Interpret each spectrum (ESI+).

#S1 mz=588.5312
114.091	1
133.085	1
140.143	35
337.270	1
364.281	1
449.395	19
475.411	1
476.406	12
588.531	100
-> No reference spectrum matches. Ranked ion formulas (unconfirmed): C38H70NO3+ (88% of fragment height). Top candidate: [M+H]+ of C38H69NO3. If C38H70NO3+: main product ions: 476.406 C30H54NO3+, 449.395 C29H53O3+, 140.143 C9H18N+. RT 19.7 min.

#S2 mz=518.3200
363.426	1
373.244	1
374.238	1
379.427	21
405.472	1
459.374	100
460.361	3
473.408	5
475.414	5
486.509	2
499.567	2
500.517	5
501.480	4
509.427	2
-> The ion is C24H50NNaO7P+. A better scan would help confirm this. Some main peaks are unassigned, so the spectrum may be mixed. RT 19.7 min.

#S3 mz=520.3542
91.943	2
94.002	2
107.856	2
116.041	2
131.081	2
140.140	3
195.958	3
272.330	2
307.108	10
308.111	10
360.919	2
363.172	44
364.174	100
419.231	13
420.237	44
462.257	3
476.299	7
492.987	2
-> Ion formula probably C30H51NO4P+. A better scan would help confirm this. Some main peaks are unassigned, so the spectrum may be mixed. RT 19.8 min.

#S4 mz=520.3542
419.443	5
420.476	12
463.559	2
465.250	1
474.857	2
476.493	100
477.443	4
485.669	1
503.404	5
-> Ion formula probably C30H51NO4P+. A better scan would help confirm this. Some main peaks are unassigned, so the spectrum may be mixed. RT 19.8 min.

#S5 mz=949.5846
251.046	4	C12H12O4P+
307.109	22	C16H20O4P+
363.171	100
419.233	29
475.296	3
-> Ion formula probably C56H87O8P2+. RT 19.9 min.
Ranked candidates for C28H43O4P [2M+H]+: bis(2,4-ditert-butylphenyl) hydrogen phosphate, CC(C)(C)c1ccc(OP(=O)(O)Oc2ccc(C(C)(C)C)cc2C(C)(C)C)c(C(C)(C)C)c1: 0.30; bis(2,6-ditert-butylphenyl) hydrogen phosphate, CC(C)(C)c1cccc(C(C)(C)C)c1OP(=O)(O)Oc1c(C(C)(C)C)cccc1C(C)(C)C: 0.06; bis(2,3-ditert-butylphenyl) hydrogen phosphate, CC(C)(C)c1cccc(OP(=O)(O)Oc2cccc(C(C)(C)C)c2C(C)(C)C)c1C(C)(C)C: 0.03; other: 0.61

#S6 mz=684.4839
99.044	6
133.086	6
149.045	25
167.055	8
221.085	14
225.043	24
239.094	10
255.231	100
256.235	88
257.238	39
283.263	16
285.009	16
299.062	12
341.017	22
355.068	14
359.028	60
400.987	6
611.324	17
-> Reads as siloxane background ion. A better scan would help confirm this. RT 20.0 min.

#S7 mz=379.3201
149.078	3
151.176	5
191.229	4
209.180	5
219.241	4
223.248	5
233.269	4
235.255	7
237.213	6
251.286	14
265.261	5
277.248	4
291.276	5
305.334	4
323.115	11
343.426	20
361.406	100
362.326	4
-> The ion is C24H43O3+. A better scan would help confirm this. Some main peaks are unassigned, so the spectrum may be mixed. RT 20.0 min.

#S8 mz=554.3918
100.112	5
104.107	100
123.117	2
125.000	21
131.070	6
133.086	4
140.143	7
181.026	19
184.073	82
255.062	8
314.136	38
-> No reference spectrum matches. No confident formula. Small ions: 140.143 C9H18N+, 104.107 C5H14NO+, 100.112 C6H14N+. Often a marker: 104.107 (choline); isomers are possible. RT 20.0 min.

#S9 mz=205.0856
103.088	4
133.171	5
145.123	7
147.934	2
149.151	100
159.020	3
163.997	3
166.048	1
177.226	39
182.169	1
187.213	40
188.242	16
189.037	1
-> The ion is C12H13O3+. A better scan would help confirm this. Some main peaks are unassigned, so the spectrum may be mixed. RT 20.1 min.

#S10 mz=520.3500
104.107	10
105.110	2
307.109	4
363.171	89	C20H28O4P+
365.302	1
407.300	4
408.303	2
419.233	100	C24H36O4P+
460.251	7
461.253	12
475.296	36	C28H44O4P+ loss of C2H7N
-> Ion formula probably C30H51NO4P+. A better scan would help confirm this. RT 20.1 min.
Ranked candidates for C30H47O4P [M+NH4]+: bis(2,4-ditert-butylphenyl) ethyl phosphate, CCOP(=O)(Oc1ccc(C(C)(C)C)cc1C(C)(C)C)Oc1ccc(C(C)(C)C)cc1C(C)(C)C: 0.33; other: 0.67

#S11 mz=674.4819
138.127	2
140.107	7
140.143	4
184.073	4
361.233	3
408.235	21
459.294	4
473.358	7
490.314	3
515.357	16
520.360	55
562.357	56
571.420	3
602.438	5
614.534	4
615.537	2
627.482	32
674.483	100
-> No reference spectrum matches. Ranked ion formulas (unconfirmed): C36H68NO10+ (86% of fragment height). Small ions: 140.143 C9H18N+. RT 20.2 min.

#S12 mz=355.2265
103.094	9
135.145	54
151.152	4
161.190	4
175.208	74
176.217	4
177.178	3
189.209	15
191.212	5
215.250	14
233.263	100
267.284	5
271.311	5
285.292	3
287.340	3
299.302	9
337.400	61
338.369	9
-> Ion formula probably C23H31O3+. A better scan would help confirm this. Some main peaks are unassigned, so the spectrum may be mixed. RT 20.2 min.

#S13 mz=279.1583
95.085	5	C7H11+
107.085	2
109.101	5	C8H13+
121.101	4
123.116	5	C9H15+
135.080	2
135.116	3
137.132	3
139.075	2
140.143	3
149.023	100	C8H5O3+
151.111	3
153.091	2
163.147	2
195.136	2
214.168	5
223.171	2
261.221	8
-> Ion C16H23O4+, likely [M+H]+ of C16H22O4; structure open. Likely class: Benzene and substituted derivatives. RT 20.2 min.
Ranked candidates for C16H22O4 [M+H]+: Dibutyl phthalate, CCCCOC(=O)c1ccccc1C(=O)OCCCC: 0.30; Diisobutyl phthalate, CC(C)COC(=O)c1ccccc1C(=O)OCC(C)C: 0.07; MEHP, CCCCC(CC)COC(=O)c1ccccc1C(=O)O: 0.05; other: 0.58

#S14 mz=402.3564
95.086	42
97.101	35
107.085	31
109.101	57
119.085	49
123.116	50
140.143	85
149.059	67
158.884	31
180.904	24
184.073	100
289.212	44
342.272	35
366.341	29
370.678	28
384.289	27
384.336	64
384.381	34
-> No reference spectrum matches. No confident formula. Small ions: 140.143 C9H18N+, 123.116 C9H15+, 119.085 C9H11+, 109.101 C8H13+, 107.085 C8H11+, 97.101 C7H13+, 95.086 C7H11+. RT 20.2 min.

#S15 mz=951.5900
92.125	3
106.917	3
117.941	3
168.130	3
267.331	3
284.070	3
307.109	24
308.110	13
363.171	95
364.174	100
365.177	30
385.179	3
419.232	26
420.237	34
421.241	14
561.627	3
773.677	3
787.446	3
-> Ion formula probably C56H87O8P2+. What was isolated is the M+2 isotope of that ion. RT 20.3 min.

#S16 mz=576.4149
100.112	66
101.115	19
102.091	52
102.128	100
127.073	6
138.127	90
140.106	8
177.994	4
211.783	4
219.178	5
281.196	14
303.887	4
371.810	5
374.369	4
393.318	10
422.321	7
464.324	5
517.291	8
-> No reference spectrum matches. No confident formula. Small ions: 138.127 C9H16N+, 102.128 C6H16N+, 100.112 C6H14N+. RT 20.4 min.

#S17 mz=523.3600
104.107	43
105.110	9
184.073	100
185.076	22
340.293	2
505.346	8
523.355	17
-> Ion formula probably C26H53NO7P+. Likely class: Glycerophospholipids. What was isolated is the M+1 isotope of that ion. RT 20.5 min.

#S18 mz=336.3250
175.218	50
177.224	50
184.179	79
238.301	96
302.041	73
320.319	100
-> The ion is C22H42NO+. A better scan would help confirm this. Some main peaks are unassigned, so the spectrum may be mixed. RT 20.6 min.

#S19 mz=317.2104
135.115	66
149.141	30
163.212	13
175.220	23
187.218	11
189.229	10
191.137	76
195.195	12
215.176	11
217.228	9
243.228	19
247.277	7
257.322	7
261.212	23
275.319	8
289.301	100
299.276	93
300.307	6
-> The ion is C20H29O3+. A better scan would help confirm this. Some main peaks are unassigned, so the spectrum may be mixed. RT 20.6 min.

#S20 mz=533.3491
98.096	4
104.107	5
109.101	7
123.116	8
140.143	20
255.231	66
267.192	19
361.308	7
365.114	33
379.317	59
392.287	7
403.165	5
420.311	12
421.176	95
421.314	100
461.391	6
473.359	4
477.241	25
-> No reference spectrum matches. No confident formula. Small ions: 140.143 C9H18N+, 123.116 C9H15+, 109.101 C8H13+. RT 20.7 min.

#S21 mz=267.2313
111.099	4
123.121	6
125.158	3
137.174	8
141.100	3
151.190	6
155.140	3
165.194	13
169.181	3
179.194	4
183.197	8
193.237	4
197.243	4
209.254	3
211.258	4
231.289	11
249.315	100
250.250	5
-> The ion is C17H31O2+. A better scan would help confirm this. Some main peaks are unassigned, so the spectrum may be mixed. RT 20.7 min.

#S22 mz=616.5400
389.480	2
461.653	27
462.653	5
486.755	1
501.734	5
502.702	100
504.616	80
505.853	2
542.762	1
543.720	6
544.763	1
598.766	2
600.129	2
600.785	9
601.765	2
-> Reads as inorganic or metal-containing ion. A better scan would help confirm this. RT 20.8 min.

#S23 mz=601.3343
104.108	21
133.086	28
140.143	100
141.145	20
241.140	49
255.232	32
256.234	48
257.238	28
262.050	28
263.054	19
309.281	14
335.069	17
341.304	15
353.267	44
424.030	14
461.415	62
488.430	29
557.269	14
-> The ion is C27H54O12P+. This ion alone may not settle the call. RT 20.9 min.

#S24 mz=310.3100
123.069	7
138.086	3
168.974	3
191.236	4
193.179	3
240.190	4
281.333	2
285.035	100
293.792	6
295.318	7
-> Ion formula probably C20H40NO+. Some main peaks are unassigned, so the spectrum may be mixed. RT 20.9 min.

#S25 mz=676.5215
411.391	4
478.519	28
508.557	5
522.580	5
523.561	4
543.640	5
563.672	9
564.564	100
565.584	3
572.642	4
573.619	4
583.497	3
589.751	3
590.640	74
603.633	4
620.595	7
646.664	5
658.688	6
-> Reads as inorganic or metal-containing ion. RT 20.9 min.

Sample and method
Organism or sample type: Homo sapiens
Mass spectrometer: LTQ Orbitrap Velos
Sample: time: 12 h; treatment: mock infection; material: primary human airway epithelial cells; method: lipidomics LC-MS/MS positive mode, HSS T3 column, LTQ Orbitrap Velos
Title: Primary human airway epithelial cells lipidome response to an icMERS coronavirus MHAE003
